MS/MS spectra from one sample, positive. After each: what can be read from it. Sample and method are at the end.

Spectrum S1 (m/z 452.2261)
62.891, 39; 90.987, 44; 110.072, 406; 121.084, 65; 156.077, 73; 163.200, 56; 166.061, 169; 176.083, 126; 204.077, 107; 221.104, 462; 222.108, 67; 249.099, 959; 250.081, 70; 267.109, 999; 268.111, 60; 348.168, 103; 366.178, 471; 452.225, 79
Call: Tentative composition C19H30N7O6+. Elutes at 0.6 min.
Fragment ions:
- 110.072 C5H8N3+
- 156.077 C6H10N3O2+
- 166.061 C7H8N3O2+
- 176.083 C9H10N3O+
- 204.077 C10H10N3O2+
- 221.104 C10H13N4O2+
- 249.099 C11H13N4O3+
- 267.109 C11H15N4O4+
- 348.168 C16H22N5O4+
- 366.178 C16H24N5O5+
- 452.225 precursor
Chance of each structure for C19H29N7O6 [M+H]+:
- C=C(NC(=O)C(NC(=O)C(Cc1cnc[nH]1)NC(=O)C(N)CCC(=O)O)C(C)C)C(N)=O (in silico) (17%)
- not listed (83%)

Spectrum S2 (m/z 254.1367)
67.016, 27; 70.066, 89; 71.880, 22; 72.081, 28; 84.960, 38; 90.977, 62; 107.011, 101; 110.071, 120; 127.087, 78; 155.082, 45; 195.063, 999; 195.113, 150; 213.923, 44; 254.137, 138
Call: Tentatively the lipid CAR 4:0 (C11H21NO4, [M+Na]+). Elutes at 0.6 min.
Fragment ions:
- 70.066 C4H8N+
- 107.011 C4H4NaO2+
- 195.063 C8H12NaO4+
- 254.137 precursor

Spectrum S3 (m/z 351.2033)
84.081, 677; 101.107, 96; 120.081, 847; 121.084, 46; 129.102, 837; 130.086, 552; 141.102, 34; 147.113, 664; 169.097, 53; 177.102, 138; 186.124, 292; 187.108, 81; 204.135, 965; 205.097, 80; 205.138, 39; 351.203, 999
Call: [M+H]+ of C17H26N4O4; a weak lead is phenylalanylglycyllysine, NCCCCC(NC(=O)CNC(=O)C(N)Cc1ccccc1)C(=O)O or something close to it. Class: Polypeptides. Elutes at 0.6 min.
Fragment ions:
- 84.081 C5H10N+
- 101.107 C5H13N2+
- 120.081 C8H10N+
- 129.102 C6H13N2O+
- 130.086 C6H12NO2+
- 147.113 C6H15N2O2+
- 169.097 C8H13N2O2+
- 177.102 C10H13N2O+
- 186.124 C8H16N3O2+
- 187.108 C8H15N2O3+
- 204.135 C8H18N3O3+
- 205.097 C11H13N2O2+
- 351.203 precursor
Chance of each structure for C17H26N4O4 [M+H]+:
- phenylalanylglycyllysine, NCCCCC(NC(=O)CNC(=O)C(N)Cc1ccccc1)C(=O)O (66%)
- not listed (34%)

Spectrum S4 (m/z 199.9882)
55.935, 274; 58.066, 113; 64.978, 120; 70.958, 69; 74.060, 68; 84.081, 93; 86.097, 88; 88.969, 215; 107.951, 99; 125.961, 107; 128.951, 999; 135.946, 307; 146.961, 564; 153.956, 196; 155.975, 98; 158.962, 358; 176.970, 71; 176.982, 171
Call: Likely inorganic or metal-containing ion. Elutes at 0.7 min.

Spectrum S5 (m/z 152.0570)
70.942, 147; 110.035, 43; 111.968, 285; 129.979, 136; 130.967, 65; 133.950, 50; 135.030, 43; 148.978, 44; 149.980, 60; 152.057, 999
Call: The ion is C5H6N5O+. Elutes at 0.7 min.

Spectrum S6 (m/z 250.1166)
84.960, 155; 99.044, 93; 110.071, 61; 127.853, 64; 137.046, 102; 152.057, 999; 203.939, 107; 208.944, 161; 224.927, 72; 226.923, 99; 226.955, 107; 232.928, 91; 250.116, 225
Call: The ion is C10H17N3NaO3+. Another ion of the same compound would help confirm this. Elutes at 0.7 min.

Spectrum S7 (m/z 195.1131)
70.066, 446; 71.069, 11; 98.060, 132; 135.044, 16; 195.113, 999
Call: [M+H]+ of C10H14N2O2; a weak lead is O=C1C2CCCN2C(=O)C2CCCN12 or something close to it. Elutes at 0.7 min.
Fragment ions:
- 70.066 C4H8N+
- 98.060 C5H8NO+
- 195.113 precursor
Chance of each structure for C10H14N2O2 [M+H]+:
- O=C1C2CCCN2C(=O)C2CCCN12 (68%)
- not listed (32%)

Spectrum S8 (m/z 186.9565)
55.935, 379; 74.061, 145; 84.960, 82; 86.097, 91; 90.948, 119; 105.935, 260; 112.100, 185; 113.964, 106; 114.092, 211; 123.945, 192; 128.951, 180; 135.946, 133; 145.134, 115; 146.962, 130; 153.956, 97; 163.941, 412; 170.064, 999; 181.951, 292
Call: Likely inorganic or metal-containing ion. A better scan would help confirm this. Elutes at 0.8 min.

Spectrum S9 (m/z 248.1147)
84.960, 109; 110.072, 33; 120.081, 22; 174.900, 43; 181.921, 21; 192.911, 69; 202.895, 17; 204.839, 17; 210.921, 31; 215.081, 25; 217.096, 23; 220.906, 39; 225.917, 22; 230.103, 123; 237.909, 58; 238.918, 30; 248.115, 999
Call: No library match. No formula scored well. Losses from the precursor: H2O to 230.103. Low-mass fragments fit 110.072 C5H8N3+. Possible markers: 110.072 (histidine immonium). Elutes at 0.8 min.

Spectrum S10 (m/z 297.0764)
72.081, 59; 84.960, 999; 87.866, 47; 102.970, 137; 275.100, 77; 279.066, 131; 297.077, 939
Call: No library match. No formula scored well. Losses from the precursor: H2O to 279.066. Low-mass fragments fit 72.081 C4H10N+. Elutes at 0.8 min.

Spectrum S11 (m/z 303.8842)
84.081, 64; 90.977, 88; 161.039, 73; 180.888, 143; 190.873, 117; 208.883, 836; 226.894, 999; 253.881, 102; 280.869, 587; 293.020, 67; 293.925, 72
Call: Likely inorganic or metal-containing ion. Elutes at 0.8 min.

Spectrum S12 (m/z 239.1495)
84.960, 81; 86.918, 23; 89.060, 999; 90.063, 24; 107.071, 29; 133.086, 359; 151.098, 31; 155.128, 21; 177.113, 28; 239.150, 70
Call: [M+H]+ of C10H22O6, probably pentaethylene glycol, OCCOCCOCCOCCOCCO. Class: Organooxygen compounds. Elutes at 0.8 min.
Fragment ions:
- 89.060 C4H9O2+ (*CCOCCO)
- 133.086 C6H13O3+ (*CCOCCOCCO)
- 239.150 precursor
Chance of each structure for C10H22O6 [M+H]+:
- pentaethylene glycol, OCCOCCOCCOCCOCCO (85%)
- not listed (15%)

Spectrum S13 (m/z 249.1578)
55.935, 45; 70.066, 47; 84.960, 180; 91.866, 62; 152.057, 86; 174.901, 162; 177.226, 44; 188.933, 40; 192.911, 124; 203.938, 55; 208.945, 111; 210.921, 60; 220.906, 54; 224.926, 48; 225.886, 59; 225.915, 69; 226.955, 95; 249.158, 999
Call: The ion is C12H22N2NaO2+. Another ion of the same compound would help confirm this. Elutes at 0.9 min.

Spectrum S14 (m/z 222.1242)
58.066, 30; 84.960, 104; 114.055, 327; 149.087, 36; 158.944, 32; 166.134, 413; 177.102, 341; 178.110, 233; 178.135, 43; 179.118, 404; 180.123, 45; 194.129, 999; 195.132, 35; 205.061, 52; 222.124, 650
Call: Tentative composition C11H16N3O2+. Elutes at 0.9 min.
Fragment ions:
- 114.055 C5H8NO2+
- 166.134 C9H16N3+
- 177.102 C10H13N2O+
- 178.110 C10H14N2O+•
- 178.135 C10H16N3+
- 179.118 C10H15N2O+
- 194.129 C10H16N3O+
- 222.124 precursor

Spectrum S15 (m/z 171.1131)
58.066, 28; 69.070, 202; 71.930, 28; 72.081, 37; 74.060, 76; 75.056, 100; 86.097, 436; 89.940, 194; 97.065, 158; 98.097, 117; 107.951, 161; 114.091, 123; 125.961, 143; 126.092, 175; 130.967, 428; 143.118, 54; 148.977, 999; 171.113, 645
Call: C8H15N2O2+; most likely C8H14N2O2 as [M+H]+. No structure assigned. Elutes at 0.9 min.

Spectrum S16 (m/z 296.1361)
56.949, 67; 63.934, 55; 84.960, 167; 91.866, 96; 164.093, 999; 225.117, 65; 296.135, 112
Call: C12H18N5O4+; most likely C12H17N5O4 as [M+H]+. No structure assigned. Class: Purine nucleosides. Elutes at 0.9 min.
Fragment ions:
- 164.093 C7H10N5+
- 296.135 precursor
Chance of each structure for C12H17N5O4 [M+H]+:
- N6,N6-Dimethyladenosine, CN(C)c1ncnc2c1ncn2C1OC(CO)C(O)C1O (49%)
- not listed (51%)

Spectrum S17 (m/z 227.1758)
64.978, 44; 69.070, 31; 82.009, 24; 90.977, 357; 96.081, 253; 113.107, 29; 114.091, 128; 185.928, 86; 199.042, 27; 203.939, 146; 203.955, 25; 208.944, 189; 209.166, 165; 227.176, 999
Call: Tentative composition C12H23N2O2+. Elutes at 0.9 min.

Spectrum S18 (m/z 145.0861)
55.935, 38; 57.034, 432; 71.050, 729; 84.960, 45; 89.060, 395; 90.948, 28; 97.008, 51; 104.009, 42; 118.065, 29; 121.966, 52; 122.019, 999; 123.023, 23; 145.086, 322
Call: The ion is C7H13O3+. Elutes at 1.0 min.
Fragment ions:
- 57.034 C3H5O+
- 71.050 C4H7O+
- 89.060 C4H9O2+
- 145.086 precursor
Chance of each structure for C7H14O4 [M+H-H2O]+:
- 1-butyrylglycerol, CCCC(=O)OCC(O)CO (46%)
- 3,3-dihydroxypropyl butanoate, CCCC(=O)OCCC(O)O (4%)
- 2,3-dihydroxypropyl 2-methylpropanoate, CC(C)C(=O)OCC(O)CO (3%)
- not listed (47%)

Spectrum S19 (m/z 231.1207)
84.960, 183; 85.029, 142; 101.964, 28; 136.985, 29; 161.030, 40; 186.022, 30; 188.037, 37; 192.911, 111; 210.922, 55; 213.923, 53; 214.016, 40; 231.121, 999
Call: Likely inorganic or metal-containing ion. A better scan would help confirm this. Elutes at 1.0 min.

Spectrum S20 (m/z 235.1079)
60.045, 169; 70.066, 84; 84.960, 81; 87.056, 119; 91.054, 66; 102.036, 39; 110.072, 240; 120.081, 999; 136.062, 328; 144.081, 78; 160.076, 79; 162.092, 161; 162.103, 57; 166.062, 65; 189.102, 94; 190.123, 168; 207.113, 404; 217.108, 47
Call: [M+H]+ of C12H14N2O3; a weak lead is CYCLO(-PHE-SER), O=C1NC(Cc2ccccc2)C(=O)NC1CO or something close to it. Class: Carboxylic acids and derivatives. Elutes at 1.0 min.
Fragment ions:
- 60.045 C2H6NO+
- 70.066 C4H8N+
- 87.056 C3H7N2O+
- 91.054 C7H7+
- 120.081 C8H10N+
- 144.081 C10H10N+
- 160.076 C10H10NO+
- 162.092 C10H12NO+
- 189.102 C11H13N2O+
- 207.113 C11H15N2O2+
Chance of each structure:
- CYCLO(-PHE-SER), O=C1NC(Cc2ccccc2)C(=O)NC1CO as [M+H]+ (59%)
- Ser-phe, NC(CO)C(=O)NC(Cc1ccccc1)C(=O)O as [M+H-H2O]+ (6%)
- not listed (35%)

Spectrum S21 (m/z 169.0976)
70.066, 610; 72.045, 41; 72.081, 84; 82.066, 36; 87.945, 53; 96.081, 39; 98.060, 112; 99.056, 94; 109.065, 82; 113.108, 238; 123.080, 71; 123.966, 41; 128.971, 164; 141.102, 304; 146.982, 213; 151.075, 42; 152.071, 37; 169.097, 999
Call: C8H13N2O2+; most likely C8H12N2O2 as [M+H]+. No structure assigned. Class: Carboxylic acids and derivatives. Elutes at 1.1 min.
Fragment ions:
- 70.066 C4H8N+
- 72.045 C3H6NO+
- 72.081 C4H10N+
- 82.066 C5H8N+
- 96.081 C6H10N+
- 98.060 C5H8NO+
- 99.056 C4H7N2O+
- 109.065 C7H9O+
- 113.108 C6H13N2+
- 141.102 C7H13N2O+
- 152.071 C8H10NO2+
- 169.097 precursor
Chance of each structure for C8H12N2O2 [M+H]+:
- Cyclo(-Ala-Pro), CC1N=C(O)C2CCCN2C1=O (61%)
- not listed (39%)

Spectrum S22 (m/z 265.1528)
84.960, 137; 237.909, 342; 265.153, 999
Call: The ion is C12H22N2NaO3+. Another ion of the same compound would help confirm this. Elutes at 1.2 min.

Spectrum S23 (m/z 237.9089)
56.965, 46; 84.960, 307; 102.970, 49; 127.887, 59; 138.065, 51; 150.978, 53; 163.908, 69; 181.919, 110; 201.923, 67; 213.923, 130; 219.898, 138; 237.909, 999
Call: Likely inorganic or metal-containing ion. Elutes at 1.2 min.

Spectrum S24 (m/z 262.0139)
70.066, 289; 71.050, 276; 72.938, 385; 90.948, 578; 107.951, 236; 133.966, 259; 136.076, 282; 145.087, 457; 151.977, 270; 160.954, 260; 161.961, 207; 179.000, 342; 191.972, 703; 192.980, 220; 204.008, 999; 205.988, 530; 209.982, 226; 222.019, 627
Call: Likely inorganic or metal-containing ion. Elutes at 1.3 min.

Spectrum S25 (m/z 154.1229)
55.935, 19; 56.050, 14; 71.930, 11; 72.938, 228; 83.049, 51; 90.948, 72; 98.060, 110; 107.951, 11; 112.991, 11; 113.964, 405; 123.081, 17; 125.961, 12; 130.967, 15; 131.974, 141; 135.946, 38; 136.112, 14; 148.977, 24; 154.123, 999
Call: The ion is C9H16NO+. Elutes at 1.3 min.

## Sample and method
Species: Pseudomonas psychrophila
Instrument: Q Exactive
Preparation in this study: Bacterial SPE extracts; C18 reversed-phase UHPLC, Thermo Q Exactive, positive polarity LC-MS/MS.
Run details: method: C18 RP, positive, Q Exactive
Data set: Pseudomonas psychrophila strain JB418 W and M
